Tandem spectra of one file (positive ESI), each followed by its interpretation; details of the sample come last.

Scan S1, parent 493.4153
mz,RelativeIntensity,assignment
55.0549,6.0,C4H7+
57.0706,6.1,C4H9+
71.0861,2.9,C5H11+
83.0859,6.8,C6H11+
95.0857,3.4,C7H11+
100.1124,20.6,C6H14N+
156.0806,46.8,C11H10N+
256.2629,3.2,C16H34NO+
338.3413,2.3,C22H44NO+
493.4144,100.0,precursor
Assignment: Ion C33H53N2O+, likely [M]+ of C33H53N2O; structure open. Likely class: Pyridines and derivatives. tR 7.6 min.

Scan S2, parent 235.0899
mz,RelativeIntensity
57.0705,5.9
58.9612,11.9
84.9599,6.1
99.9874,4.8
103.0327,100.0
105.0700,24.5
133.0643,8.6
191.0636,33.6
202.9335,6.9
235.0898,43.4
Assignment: Ranked ion formulas (unconfirmed): C12H15N2OS+ (59% of fragment height). Top candidate: [M+H]+ of C12H14N2OS. Assuming C12H15N2OS+: peaks explained: 191.0636 C10H11N2S+, 133.0643 C9H9O+, 105.0700 C8H9+, 103.0327 C3H7N2S+, 57.0705 C4H9+. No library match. tR 3.0 min.

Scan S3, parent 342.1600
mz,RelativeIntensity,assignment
70.0293,19.1,C3H4NO+
103.0547,7.5,C8H7+
105.0338,17.5,C7H5O+
148.0754,57.2,C9H10NO+
180.0805,52.0,C13H10N+
195.0913,15.9,C13H11N2+
206.0961,100.0,C15H12N+
223.1225,57.1,C15H15N2+
249.1019,18.4,C16H13N2O+ (C6H7N lost)
342.1586,65.9,precursor
Assignment: Tentative composition C22H20N3O+. tR 4.5 min.

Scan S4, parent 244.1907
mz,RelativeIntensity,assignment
57.0707,8.8,C4H9+
58.0659,8.7,C3H8N+
69.0708,7.7,C5H9+
90.9773,19.4,
95.0860,10.5,C7H11+
100.0761,19.4,C5H10NO+
107.9668,49.3,
180.1742,8.6,C12H22N+ (CH2O2 + H2O lost)
226.1801,100.0,C13H24NO2+ (H2O lost)
226.2161,52.8,
Assignment: Ion C13H26NO3+, likely [M+H]+ of C13H25NO3; structure open. tR 12.0 min.

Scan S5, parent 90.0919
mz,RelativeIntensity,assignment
70.0658,4.6,
72.0813,100.0,C4H10N+ (H2O lost)
90.0917,53.9,precursor
Assignment: Likely Dimethylethanolamine, CN(C)CCO (C4H11NO, [M+H]+). Likely class: Organonitrogen compounds. tR 8.6 min.
Ranked candidates for C4H11NO [M+H]+: Dimethylethanolamine, CN(C)CCO (0.77); not listed (0.23)

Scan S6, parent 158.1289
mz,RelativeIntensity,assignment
56.0502,30.2,C3H6N+
59.0610,15.5,C2H7N2+ (C5H9NO lost)
69.0704,19.5,C5H9+ (C2H7N3O lost)
70.0657,12.0,C4H8N+ (C3H8N2O lost)
86.0968,72.8,C5H12N+ (C2H4N2O lost)
87.0557,67.5,C3H7N2O+ (C4H9N lost)
100.0759,8.8,C5H10NO+ (C2H6N2 lost)
102.0553,21.8,
102.0916,18.6,C5H12NO+ (C2H4N2 lost)
112.1122,100.0,
Assignment: Ion C7H16N3O+, likely [M+H]+ of C7H15N3O; structure open. tR 10.3 min.

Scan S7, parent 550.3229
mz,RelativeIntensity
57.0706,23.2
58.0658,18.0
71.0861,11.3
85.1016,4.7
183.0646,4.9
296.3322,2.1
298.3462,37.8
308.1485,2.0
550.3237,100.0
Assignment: Ranked ion formulas (unconfirmed): C26H48NO11+ (100% of fragment height). Assuming C26H48NO11+: fragments: 298.3462 C20H44N+, 296.3322 C20H42N+, 183.0646 C9H11O4+, 85.1016 C6H13+, 71.0861 C5H11+, 57.0706 C4H9+. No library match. tR 8.8 min.

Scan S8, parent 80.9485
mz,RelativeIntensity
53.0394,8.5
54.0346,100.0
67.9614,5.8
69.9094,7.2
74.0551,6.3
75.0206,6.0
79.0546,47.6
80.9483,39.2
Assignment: Formula: undetermined. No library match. tR 8.6 min.

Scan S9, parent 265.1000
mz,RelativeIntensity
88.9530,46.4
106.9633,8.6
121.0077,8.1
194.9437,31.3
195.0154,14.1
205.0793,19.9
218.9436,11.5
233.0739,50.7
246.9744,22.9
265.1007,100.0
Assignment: Precursor loses CH4O to 233.0739, C2H4O2 to 205.0793. Formula: undetermined. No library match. tR 0.6 min.

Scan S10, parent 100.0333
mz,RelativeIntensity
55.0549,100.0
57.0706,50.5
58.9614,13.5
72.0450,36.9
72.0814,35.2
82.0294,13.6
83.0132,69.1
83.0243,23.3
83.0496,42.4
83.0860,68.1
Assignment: By mass alone: 55.0549 C4H7+. Formula: undetermined. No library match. tR 6.5 min.

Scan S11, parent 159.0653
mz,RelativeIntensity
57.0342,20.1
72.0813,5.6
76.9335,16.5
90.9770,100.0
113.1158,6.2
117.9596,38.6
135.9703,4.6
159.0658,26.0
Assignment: Tentative composition C7H11O4+. Some main peaks are unassigned, so the spectrum may be mixed. tR 9.1 min.

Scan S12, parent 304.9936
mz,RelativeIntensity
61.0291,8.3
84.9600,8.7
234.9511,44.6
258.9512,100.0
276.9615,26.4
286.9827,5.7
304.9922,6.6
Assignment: Reads as inorganic or metal-containing ion. tR 0.7 min.

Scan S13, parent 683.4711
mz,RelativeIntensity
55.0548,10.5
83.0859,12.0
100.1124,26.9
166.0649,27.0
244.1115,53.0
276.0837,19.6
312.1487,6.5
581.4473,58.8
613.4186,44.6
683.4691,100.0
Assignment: By mass alone: 100.1124 C6H14N+, 83.0859 C6H11+, 55.0548 C4H7+. Formula: undetermined. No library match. tR 7.9 min.

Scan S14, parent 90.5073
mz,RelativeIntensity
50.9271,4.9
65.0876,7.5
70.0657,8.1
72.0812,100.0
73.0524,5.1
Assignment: Formula: undetermined. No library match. tR 8.1 min.

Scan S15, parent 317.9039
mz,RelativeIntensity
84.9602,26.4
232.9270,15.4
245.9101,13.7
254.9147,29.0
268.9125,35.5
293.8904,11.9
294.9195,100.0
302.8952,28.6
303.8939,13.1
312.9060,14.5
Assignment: Reads as inorganic or metal-containing ion. tR 2.5 min.

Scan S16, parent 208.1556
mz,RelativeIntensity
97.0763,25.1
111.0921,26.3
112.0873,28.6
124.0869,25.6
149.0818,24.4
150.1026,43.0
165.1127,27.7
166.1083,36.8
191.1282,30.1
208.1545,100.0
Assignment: Precursor loses C3H6 to 166.1083, C3H9N to 149.0818. By mass alone: 150.1026 C8H12N3+, 124.0869 C6H10N3+, 111.0921 C6H11N2+, 97.0763 C5H9N2+. Formula: undetermined. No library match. tR 10.7 min.

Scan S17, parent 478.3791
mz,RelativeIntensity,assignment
57.0706,5.0,C4H9+
92.0497,8.0,C6H6N+
94.0655,37.6,C6H8N+
119.0605,52.4,C7H7N2+
195.0915,46.6,C13H11N2+
212.1179,100.0,C13H14N3+
284.2939,6.3,C18H38NO+
478.3781,93.1,precursor
Assignment: Ion C31H48N3O+, likely [M+H]+ of C31H47N3O; structure open. tR 9.2 min.
Ranked candidates for C31H47N3O [M+H]+: CCCCCCCCCCCCCCCCCC(=O)NC(=Nc1ccccc1)Nc1ccccc1 (in silico) (0.20); not listed (0.80)

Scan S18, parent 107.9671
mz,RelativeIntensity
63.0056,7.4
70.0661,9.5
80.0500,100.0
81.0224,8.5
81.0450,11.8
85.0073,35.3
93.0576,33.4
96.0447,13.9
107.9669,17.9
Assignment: Formula: undetermined. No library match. tR 0.3 min.

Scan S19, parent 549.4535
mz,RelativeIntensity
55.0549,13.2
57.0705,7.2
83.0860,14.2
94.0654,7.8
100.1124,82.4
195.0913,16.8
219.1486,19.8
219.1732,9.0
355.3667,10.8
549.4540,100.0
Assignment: By mass alone: 100.1124 C6H14N+, 94.0654 C6H8N+, 83.0860 C6H11+, 57.0705 C4H9+, 55.0549 C4H7+. Formula: undetermined. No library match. tR 7.8 min.

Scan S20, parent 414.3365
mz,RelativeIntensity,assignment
70.0655,6.1,C4H8N+
124.1121,5.8,C8H14N+
161.1324,21.8,C12H17+
271.2049,7.3,C19H27O+
354.8684,8.3,
370.8841,6.1,
372.8786,21.6,
390.8886,6.8,
396.3250,10.1,C27H42NO+ (H2O lost)
414.3357,100.0,precursor
Assignment: [M+H]+ of C27H43NO2; a weak lead is Solasodine, CC1CCC2(NC1)OC1CC3C4CC=C5CC(O)CCC5(C)C4CCC3(C)C1C2C or something close to it. Likely class: Steroids and steroid derivatives. tR 5.1 min.
Ranked candidates for C27H43NO2 [M+H]+: Solasodine, CC1CCC2(NC1)OC1CC3C4CC=C5CC(O)CCC5(C)C4CCC3(C)C1C2C (0.45); CC1CCC2(NC1)OC1CC3C4CCC5CCC=C(O)C5(C)C4CCC3(C)C1C2C (0.07); not listed (0.48)

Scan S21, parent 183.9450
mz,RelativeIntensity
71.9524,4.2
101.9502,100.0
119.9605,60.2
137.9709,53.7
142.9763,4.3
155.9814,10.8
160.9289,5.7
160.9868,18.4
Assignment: Reads as inorganic or metal-containing ion. tR 0.3 min.

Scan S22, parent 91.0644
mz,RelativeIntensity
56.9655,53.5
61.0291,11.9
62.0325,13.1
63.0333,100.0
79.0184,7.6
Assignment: Precursor loses C2H4 to 63.0333. By mass alone: 61.0291 C2H5O2+. Formula: undetermined. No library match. tR 0.7 min.

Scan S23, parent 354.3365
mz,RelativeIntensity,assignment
55.0549,3.6,C4H7+
57.0707,22.5,C4H9+
71.0861,10.2,C5H11+
81.0704,61.5,C6H9+
95.0859,9.9,C7H11+
98.0969,35.2,C6H12N+
99.0806,19.3,C6H11O+
116.1072,89.4,C6H14NO+
354.3367,100.0,precursor
Assignment: [M+H]+ of C22H43NO2; a weak lead is N-(6-oxohexyl)hexadecanamide, CCCCCCCCCCCCCCCC(=O)NCCCCCC=O or something close to it. tR 8.2 min.
Ranked candidates for C22H43NO2 [M+H]+: N-(6-oxohexyl)hexadecanamide, CCCCCCCCCCCCCCCC(=O)NCCCCCC=O (0.64); not listed (0.36)

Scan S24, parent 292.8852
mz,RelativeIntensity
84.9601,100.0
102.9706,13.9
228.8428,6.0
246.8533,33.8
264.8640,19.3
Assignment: Reads as inorganic or metal-containing ion. tR 0.3 min.

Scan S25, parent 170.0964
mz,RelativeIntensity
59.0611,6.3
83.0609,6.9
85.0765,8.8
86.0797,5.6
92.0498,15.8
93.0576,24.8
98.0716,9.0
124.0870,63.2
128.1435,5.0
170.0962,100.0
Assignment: Ion formula C12H12N+; adduct and structure open. tR 12.0 min.

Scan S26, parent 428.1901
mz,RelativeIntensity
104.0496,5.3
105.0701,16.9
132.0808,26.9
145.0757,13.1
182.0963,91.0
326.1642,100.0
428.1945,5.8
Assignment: By mass alone: 145.0757 C9H9N2+, 132.0808 C9H10N+, 105.0701 C8H9+, 104.0496 C7H6N+. Ranked ion formulas (unconfirmed): C25H26N5S+ (90% of fragment height). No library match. tR 4.3 min.

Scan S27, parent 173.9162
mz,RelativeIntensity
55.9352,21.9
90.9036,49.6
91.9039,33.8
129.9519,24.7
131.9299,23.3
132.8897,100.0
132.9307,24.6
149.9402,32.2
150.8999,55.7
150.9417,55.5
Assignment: Reads as inorganic or metal-containing ion. tR 0.3 min.

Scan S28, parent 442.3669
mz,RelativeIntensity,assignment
57.0706,5.4,C4H9+
91.0546,22.7,C7H7+
117.0699,22.9,C9H9+
141.0698,21.6,C11H9+
143.0852,7.7,C11H11+
169.1008,25.8,C13H13+
186.1276,100.0,C13H16N+
187.1118,17.6,C13H15O+
204.1380,35.9,C13H18NO+
442.3701,27.8,precursor
Assignment: Tentative composition C29H48NO2+. tR 9.0 min.

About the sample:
Acquired on: Q Exactive Plus
Preparation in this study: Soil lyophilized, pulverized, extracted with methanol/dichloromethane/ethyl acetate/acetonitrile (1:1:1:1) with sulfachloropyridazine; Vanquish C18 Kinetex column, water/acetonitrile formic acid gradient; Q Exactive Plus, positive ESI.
State: CA
Method: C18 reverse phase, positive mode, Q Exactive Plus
Material: backyard soil
Setting: city: Ladera Ranch
Extract: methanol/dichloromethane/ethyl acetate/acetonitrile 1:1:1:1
Title: Universtiy of Oklahoma USA soils 2019
